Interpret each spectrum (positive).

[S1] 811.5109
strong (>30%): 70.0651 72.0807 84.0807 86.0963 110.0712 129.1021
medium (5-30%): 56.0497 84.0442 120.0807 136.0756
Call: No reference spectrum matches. No confident formula. By mass alone: 136.0756 C8H10NO+, 129.1021 C6H13N2O+, 120.0807 C8H10N+, 110.0712 C5H8N3+, 86.0963 C5H12N+, 84.0807 C5H10N+, 84.0442 C4H6NO+, 72.0807 C4H10N+, 70.0651 C4H8N+, 56.0497 C3H6N+. RT = 284 s

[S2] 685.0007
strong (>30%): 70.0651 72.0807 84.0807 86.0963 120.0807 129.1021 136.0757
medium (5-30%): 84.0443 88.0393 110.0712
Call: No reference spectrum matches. No confident formula. By mass alone: 136.0757 C8H10NO+, 129.1021 C6H13N2O+, 120.0807 C8H10N+, 110.0712 C5H8N3+, 88.0393 C3H6NO2+, 86.0963 C5H12N+, 84.0807 C5H10N+, 84.0443 C4H6NO+, 72.0807 C4H10N+, 70.0651 C4H8N+. RT = 284 s

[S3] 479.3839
strong (>30%): 72.0807 [C4H10N+] 479.3836 [C28H51N2O4+ precursor]
medium (5-30%): 89.1072 [C4H13N2+] 426.3356 [C28H44NO2+ (2 H2O + NH3 lost)] 443.3615 [C28H47N2O2+ (2 H2O lost)] 444.3465 [C28H46NO3+ (H2O + NH3 lost)] 461.3729 [C28H49N2O3+ (H2O lost)] 462.3564 [C28H48NO4+ (NH3 lost)]
weak (<5%): 85.0647 [C5H9O+] 95.0854 [C7H11+]
Call: Likely Putrescine-CA, CC(CCC(=O)NCCCCN)C1CCC2C3C(O)CC4CC(O)CCC4(C)C3CC(O)C12C or a close isomer (C28H50N2O4, [M+H]+). Class: Steroids and steroid derivatives. Estimated probability 0.87. RT = 285 s.
Candidates for C28H50N2O4 [M+H]+, with the chance of each: 12% CC(CCC(=O)NCCCCN)C1CCC2C3C(O)C(O)C4CC(O)CCC4(C)C3CCC12C (in silico); 3% Putrescine-CA, CC(CCC(=O)NCCCCN)C1CCC2C3C(O)CC4CC(O)CCC4(C)C3CC(O)C12C; 85% not listed

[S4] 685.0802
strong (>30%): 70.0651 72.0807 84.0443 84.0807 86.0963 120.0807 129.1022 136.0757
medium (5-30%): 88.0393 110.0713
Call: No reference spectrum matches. No confident formula. By mass alone: 136.0757 C8H10NO+, 129.1022 C6H13N2O+, 120.0807 C8H10N+, 110.0713 C5H8N3+, 88.0393 C3H6NO2+, 86.0963 C5H12N+, 84.0807 C5H10N+, 84.0443 C4H6NO+, 72.0807 C4H10N+, 70.0651 C4H8N+. RT = 285 s

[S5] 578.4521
strong (>30%): 448.3414 [C27H46NO4+ (C6H14N2O lost)] 578.4515 [C33H60N3O5+ precursor]
medium (5-30%): 100.0755 [C5H10NO+] 114.0913 [C6H12NO+] 430.3307 [C27H44NO3+ (C6H16N2O2 lost)]
weak (<5%): 72.0807 [C4H10N+] 95.0855 [C7H11+] 412.3199 542.4299 [C33H56N3O3+ (2 H2O lost)] 560.4418 [C33H58N3O4+ (H2O lost)]
Call: Tentatively CC(=O)NCCCCNCCCNC(=O)CCC(C)C1CCC2C3C(O)C(O)C4CC(O)CCC4(C)C3CCC12C (C33H59N3O5, [M+H]+). Class: Steroids and steroid derivatives. Estimated probability 0.51. RT = 286 s.
Candidates for C33H59N3O5 [M+H]+, with the chance of each: 51% CC(=O)NCCCCNCCCNC(=O)CCC(C)C1CCC2C3C(O)C(O)C4CC(O)CCC4(C)C3CCC12C; 5% N-acetyl-spermidine-CA, CC(=O)NCCCCNCCCNC(=O)CCC(C)C1CCC2C3C(O)CC4CC(O)CCC4(C)C3CC(O)C12C; 44% not listed

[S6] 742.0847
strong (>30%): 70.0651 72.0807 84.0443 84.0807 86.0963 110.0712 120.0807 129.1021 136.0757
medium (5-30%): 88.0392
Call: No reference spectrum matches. No confident formula. By mass alone: 136.0757 C8H10NO+, 129.1021 C6H13N2O+, 120.0807 C8H10N+, 110.0712 C5H8N3+, 88.0392 C3H6NO2+, 86.0963 C5H12N+, 84.0807 C5H10N+, 84.0443 C4H6NO+, 72.0807 C4H10N+, 70.0651 C4H8N+. RT = 288 s

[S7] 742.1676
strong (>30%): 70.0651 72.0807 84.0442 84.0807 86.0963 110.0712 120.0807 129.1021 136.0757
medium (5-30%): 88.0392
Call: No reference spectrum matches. No confident formula. By mass alone: 136.0757 C8H10NO+, 129.1021 C6H13N2O+, 120.0807 C8H10N+, 110.0712 C5H8N3+, 88.0392 C3H6NO2+, 86.0963 C5H12N+, 84.0807 C5H10N+, 84.0442 C4H6NO+, 72.0807 C4H10N+, 70.0651 C4H8N+. RT = 288 s

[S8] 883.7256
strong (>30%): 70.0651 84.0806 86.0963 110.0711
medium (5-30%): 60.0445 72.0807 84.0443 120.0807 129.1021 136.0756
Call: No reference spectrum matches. No confident formula. By mass alone: 136.0756 C8H10NO+, 129.1021 C6H13N2O+, 120.0807 C8H10N+, 110.0711 C5H8N3+, 86.0963 C5H12N+, 84.0806 C5H10N+, 84.0443 C4H6NO+, 72.0807 C4H10N+, 70.0651 C4H8N+, 60.0445 C2H6NO+. RT = 289 s

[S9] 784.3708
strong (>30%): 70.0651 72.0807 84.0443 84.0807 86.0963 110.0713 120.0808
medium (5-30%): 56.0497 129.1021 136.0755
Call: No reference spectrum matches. No confident formula. By mass alone: 136.0755 C8H10NO+, 129.1021 C6H13N2O+, 120.0808 C8H10N+, 110.0713 C5H8N3+, 86.0963 C5H12N+, 84.0807 C5H10N+, 84.0443 C4H6NO+, 72.0807 C4H10N+, 70.0651 C4H8N+, 56.0497 C3H6N+. RT = 290 s

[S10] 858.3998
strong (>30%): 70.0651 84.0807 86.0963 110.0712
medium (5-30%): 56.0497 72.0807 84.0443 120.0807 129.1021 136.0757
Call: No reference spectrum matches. No confident formula. By mass alone: 136.0757 C8H10NO+, 129.1021 C6H13N2O+, 120.0807 C8H10N+, 110.0712 C5H8N3+, 86.0963 C5H12N+, 84.0807 C5H10N+, 84.0443 C4H6NO+, 72.0807 C4H10N+, 70.0651 C4H8N+, 56.0497 C3H6N+. RT = 291 s

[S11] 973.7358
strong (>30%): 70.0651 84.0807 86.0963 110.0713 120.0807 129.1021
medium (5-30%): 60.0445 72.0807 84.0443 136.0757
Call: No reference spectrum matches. No confident formula. By mass alone: 136.0757 C8H10NO+, 129.1021 C6H13N2O+, 120.0807 C8H10N+, 110.0713 C5H8N3+, 86.0963 C5H12N+, 84.0807 C5H10N+, 84.0443 C4H6NO+, 72.0807 C4H10N+, 70.0651 C4H8N+, 60.0445 C2H6NO+. RT = 291 s

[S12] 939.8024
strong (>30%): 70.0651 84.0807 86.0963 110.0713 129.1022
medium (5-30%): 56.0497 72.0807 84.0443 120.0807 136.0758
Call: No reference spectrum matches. No confident formula. By mass alone: 136.0758 C8H10NO+, 129.1022 C6H13N2O+, 120.0807 C8H10N+, 110.0713 C5H8N3+, 86.0963 C5H12N+, 84.0807 C5H10N+, 84.0443 C4H6NO+, 72.0807 C4H10N+, 70.0651 C4H8N+, 56.0497 C3H6N+. RT = 292 s

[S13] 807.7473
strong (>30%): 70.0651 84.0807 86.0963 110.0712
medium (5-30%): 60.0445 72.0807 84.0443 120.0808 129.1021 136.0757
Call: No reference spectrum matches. No confident formula. By mass alone: 136.0757 C8H10NO+, 129.1021 C6H13N2O+, 120.0808 C8H10N+, 110.0712 C5H8N3+, 86.0963 C5H12N+, 84.0807 C5H10N+, 84.0443 C4H6NO+, 72.0807 C4H10N+, 70.0651 C4H8N+, 60.0445 C2H6NO+. RT = 292 s

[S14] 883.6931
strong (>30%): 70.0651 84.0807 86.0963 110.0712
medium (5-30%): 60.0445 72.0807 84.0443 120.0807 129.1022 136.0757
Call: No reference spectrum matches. No confident formula. By mass alone: 136.0757 C8H10NO+, 129.1022 C6H13N2O+, 120.0807 C8H10N+, 110.0712 C5H8N3+, 86.0963 C5H12N+, 84.0807 C5H10N+, 84.0443 C4H6NO+, 72.0807 C4H10N+, 70.0651 C4H8N+, 60.0445 C2H6NO+. RT = 294 s

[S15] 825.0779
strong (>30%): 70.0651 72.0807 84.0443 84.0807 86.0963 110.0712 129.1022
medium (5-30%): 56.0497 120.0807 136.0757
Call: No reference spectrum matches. No confident formula. By mass alone: 136.0757 C8H10NO+, 129.1022 C6H13N2O+, 120.0807 C8H10N+, 110.0712 C5H8N3+, 86.0963 C5H12N+, 84.0807 C5H10N+, 84.0443 C4H6NO+, 72.0807 C4H10N+, 70.0651 C4H8N+, 56.0497 C3H6N+. RT = 294 s

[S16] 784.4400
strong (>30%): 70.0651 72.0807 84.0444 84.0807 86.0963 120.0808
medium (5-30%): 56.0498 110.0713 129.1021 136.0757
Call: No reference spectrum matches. No confident formula. By mass alone: 136.0757 C8H10NO+, 129.1021 C6H13N2O+, 120.0808 C8H10N+, 110.0713 C5H8N3+, 86.0963 C5H12N+, 84.0807 C5H10N+, 84.0444 C4H6NO+, 72.0807 C4H10N+, 70.0651 C4H8N+, 56.0498 C3H6N+. RT = 294 s

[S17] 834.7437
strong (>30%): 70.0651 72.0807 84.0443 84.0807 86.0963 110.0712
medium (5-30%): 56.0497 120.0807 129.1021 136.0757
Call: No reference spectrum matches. No confident formula. By mass alone: 136.0757 C8H10NO+, 129.1021 C6H13N2O+, 120.0807 C8H10N+, 110.0712 C5H8N3+, 86.0963 C5H12N+, 84.0807 C5H10N+, 84.0443 C4H6NO+, 72.0807 C4H10N+, 70.0651 C4H8N+, 56.0497 C3H6N+. RT = 295 s

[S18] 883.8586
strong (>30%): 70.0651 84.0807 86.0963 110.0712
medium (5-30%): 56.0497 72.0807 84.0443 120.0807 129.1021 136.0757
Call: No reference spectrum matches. No confident formula. By mass alone: 136.0757 C8H10NO+, 129.1021 C6H13N2O+, 120.0807 C8H10N+, 110.0712 C5H8N3+, 86.0963 C5H12N+, 84.0807 C5H10N+, 84.0443 C4H6NO+, 72.0807 C4H10N+, 70.0651 C4H8N+, 56.0497 C3H6N+. RT = 295 s

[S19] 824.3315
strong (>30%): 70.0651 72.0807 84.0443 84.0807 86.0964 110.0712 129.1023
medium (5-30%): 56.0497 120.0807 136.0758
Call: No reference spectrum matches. No confident formula. By mass alone: 136.0758 C8H10NO+, 129.1023 C6H13N2O+, 120.0807 C8H10N+, 110.0712 C5H8N3+, 86.0964 C5H12N+, 84.0807 C5H10N+, 84.0443 C4H6NO+, 72.0807 C4H10N+, 70.0651 C4H8N+, 56.0497 C3H6N+. RT = 296 s

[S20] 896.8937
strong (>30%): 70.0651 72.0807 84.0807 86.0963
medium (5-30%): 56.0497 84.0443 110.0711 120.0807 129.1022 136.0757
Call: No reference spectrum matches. No confident formula. By mass alone: 136.0757 C8H10NO+, 129.1022 C6H13N2O+, 120.0807 C8H10N+, 110.0711 C5H8N3+, 86.0963 C5H12N+, 84.0807 C5H10N+, 84.0443 C4H6NO+, 72.0807 C4H10N+, 70.0651 C4H8N+, 56.0497 C3H6N+. RT = 296 s

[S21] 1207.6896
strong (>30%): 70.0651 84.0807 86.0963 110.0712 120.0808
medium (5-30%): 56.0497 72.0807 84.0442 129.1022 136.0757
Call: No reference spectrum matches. No confident formula. By mass alone: 136.0757 C8H10NO+, 129.1022 C6H13N2O+, 120.0808 C8H10N+, 110.0712 C5H8N3+, 86.0963 C5H12N+, 84.0807 C5H10N+, 84.0442 C4H6NO+, 72.0807 C4H10N+, 70.0651 C4H8N+, 56.0497 C3H6N+. RT = 297 s

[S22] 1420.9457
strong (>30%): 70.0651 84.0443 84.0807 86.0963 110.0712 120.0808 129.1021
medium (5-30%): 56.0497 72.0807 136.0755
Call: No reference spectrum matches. No confident formula. By mass alone: 136.0755 C8H10NO+, 129.1021 C6H13N2O+, 120.0808 C8H10N+, 110.0712 C5H8N3+, 86.0963 C5H12N+, 84.0807 C5H10N+, 84.0443 C4H6NO+, 72.0807 C4H10N+, 70.0651 C4H8N+, 56.0497 C3H6N+. RT = 297 s

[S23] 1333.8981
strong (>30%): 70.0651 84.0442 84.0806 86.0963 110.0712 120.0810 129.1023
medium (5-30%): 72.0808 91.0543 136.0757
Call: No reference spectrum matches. No confident formula. By mass alone: 136.0757 C8H10NO+, 129.1023 C6H13N2O+, 120.0810 C8H10N+, 110.0712 C5H8N3+, 91.0543 C7H7+, 86.0963 C5H12N+, 84.0806 C5H10N+, 84.0442 C4H6NO+, 72.0808 C4H10N+, 70.0651 C4H8N+. RT = 297 s

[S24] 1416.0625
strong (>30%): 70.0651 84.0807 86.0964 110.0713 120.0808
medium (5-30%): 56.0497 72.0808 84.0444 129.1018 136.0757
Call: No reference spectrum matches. No confident formula. By mass alone: 136.0757 C8H10NO+, 129.1018 C6H13N2O+, 120.0808 C8H10N+, 110.0713 C5H8N3+, 86.0964 C5H12N+, 84.0807 C5H10N+, 84.0444 C4H6NO+, 72.0808 C4H10N+, 70.0651 C4H8N+, 56.0497 C3H6N+. RT = 298 s

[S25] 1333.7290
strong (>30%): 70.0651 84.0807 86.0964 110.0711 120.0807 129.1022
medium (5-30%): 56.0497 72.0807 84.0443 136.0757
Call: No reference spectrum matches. No confident formula. By mass alone: 136.0757 C8H10NO+, 129.1022 C6H13N2O+, 120.0807 C8H10N+, 110.0711 C5H8N3+, 86.0964 C5H12N+, 84.0807 C5H10N+, 84.0443 C4H6NO+, 72.0807 C4H10N+, 70.0651 C4H8N+, 56.0497 C3H6N+. RT = 298 s

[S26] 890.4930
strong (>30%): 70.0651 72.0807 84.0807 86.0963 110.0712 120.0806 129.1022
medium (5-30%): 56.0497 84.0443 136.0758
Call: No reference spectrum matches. No confident formula. By mass alone: 136.0758 C8H10NO+, 129.1022 C6H13N2O+, 120.0806 C8H10N+, 110.0712 C5H8N3+, 86.0963 C5H12N+, 84.0807 C5H10N+, 84.0443 C4H6NO+, 72.0807 C4H10N+, 70.0651 C4H8N+, 56.0497 C3H6N+. RT = 298 s

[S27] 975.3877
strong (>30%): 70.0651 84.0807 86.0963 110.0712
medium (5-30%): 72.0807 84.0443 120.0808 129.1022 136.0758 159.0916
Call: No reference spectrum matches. No confident formula. By mass alone: 159.0916 C10H11N2+, 136.0758 C8H10NO+, 129.1022 C6H13N2O+, 120.0808 C8H10N+, 110.0712 C5H8N3+, 86.0963 C5H12N+, 84.0807 C5H10N+, 84.0443 C4H6NO+, 72.0807 C4H10N+, 70.0651 C4H8N+. RT = 298 s

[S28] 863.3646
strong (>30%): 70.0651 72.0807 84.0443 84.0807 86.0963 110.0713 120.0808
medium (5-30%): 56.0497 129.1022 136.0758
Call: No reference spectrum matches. No confident formula. By mass alone: 136.0758 C8H10NO+, 129.1022 C6H13N2O+, 120.0808 C8H10N+, 110.0713 C5H8N3+, 86.0963 C5H12N+, 84.0807 C5H10N+, 84.0443 C4H6NO+, 72.0807 C4H10N+, 70.0651 C4H8N+, 56.0497 C3H6N+. RT = 299 s

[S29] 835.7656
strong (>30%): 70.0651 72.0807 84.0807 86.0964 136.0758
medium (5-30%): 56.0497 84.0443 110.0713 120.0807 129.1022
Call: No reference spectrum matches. No confident formula. By mass alone: 136.0758 C8H10NO+, 129.1022 C6H13N2O+, 120.0807 C8H10N+, 110.0713 C5H8N3+, 86.0964 C5H12N+, 84.0807 C5H10N+, 84.0443 C4H6NO+, 72.0807 C4H10N+, 70.0651 C4H8N+, 56.0497 C3H6N+. RT = 299 s

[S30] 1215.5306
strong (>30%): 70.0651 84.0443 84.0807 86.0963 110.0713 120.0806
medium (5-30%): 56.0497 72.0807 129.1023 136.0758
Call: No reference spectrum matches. No confident formula. By mass alone: 136.0758 C8H10NO+, 129.1023 C6H13N2O+, 120.0806 C8H10N+, 110.0713 C5H8N3+, 86.0963 C5H12N+, 84.0807 C5H10N+, 84.0443 C4H6NO+, 72.0807 C4H10N+, 70.0651 C4H8N+, 56.0497 C3H6N+. RT = 300 s

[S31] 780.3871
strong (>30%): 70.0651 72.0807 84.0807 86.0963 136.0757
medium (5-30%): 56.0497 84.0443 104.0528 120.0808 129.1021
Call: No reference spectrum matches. No confident formula. By mass alone: 136.0757 C8H10NO+, 129.1021 C6H13N2O+, 120.0808 C8H10N+, 86.0963 C5H12N+, 84.0807 C5H10N+, 84.0443 C4H6NO+, 72.0807 C4H10N+, 70.0651 C4H8N+, 56.0497 C3H6N+. RT = 301 s

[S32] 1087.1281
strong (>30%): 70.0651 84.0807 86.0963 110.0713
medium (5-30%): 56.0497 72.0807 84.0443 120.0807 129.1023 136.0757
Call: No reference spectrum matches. No confident formula. By mass alone: 136.0757 C8H10NO+, 129.1023 C6H13N2O+, 120.0807 C8H10N+, 110.0713 C5H8N3+, 86.0963 C5H12N+, 84.0807 C5H10N+, 84.0443 C4H6NO+, 72.0807 C4H10N+, 70.0651 C4H8N+, 56.0497 C3H6N+. RT = 302 s

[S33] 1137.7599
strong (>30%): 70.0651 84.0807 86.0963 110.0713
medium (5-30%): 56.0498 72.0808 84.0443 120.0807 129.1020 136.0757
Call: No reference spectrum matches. No confident formula. By mass alone: 136.0757 C8H10NO+, 129.1020 C6H13N2O+, 120.0807 C8H10N+, 110.0713 C5H8N3+, 86.0963 C5H12N+, 84.0807 C5H10N+, 84.0443 C4H6NO+, 72.0808 C4H10N+, 70.0651 C4H8N+, 56.0498 C3H6N+. RT = 303 s

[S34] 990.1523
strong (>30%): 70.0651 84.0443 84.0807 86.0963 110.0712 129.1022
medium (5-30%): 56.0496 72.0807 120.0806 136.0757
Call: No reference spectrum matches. No confident formula. By mass alone: 136.0757 C8H10NO+, 129.1022 C6H13N2O+, 120.0806 C8H10N+, 110.0712 C5H8N3+, 86.0963 C5H12N+, 84.0807 C5H10N+, 84.0443 C4H6NO+, 72.0807 C4H10N+, 70.0651 C4H8N+, 56.0496 C3H6N+. RT = 304 s

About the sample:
Organism: Mus musculus
Mass spectrometer: Q Exactive
Study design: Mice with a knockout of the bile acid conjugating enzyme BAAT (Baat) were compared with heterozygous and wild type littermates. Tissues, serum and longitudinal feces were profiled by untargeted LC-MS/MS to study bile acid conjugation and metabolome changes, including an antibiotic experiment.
Extract: 70% methanol
Material: cecum
Data set: BAAT knockout mouse metabolome
Tags: Mouse, bile acid, BAAT
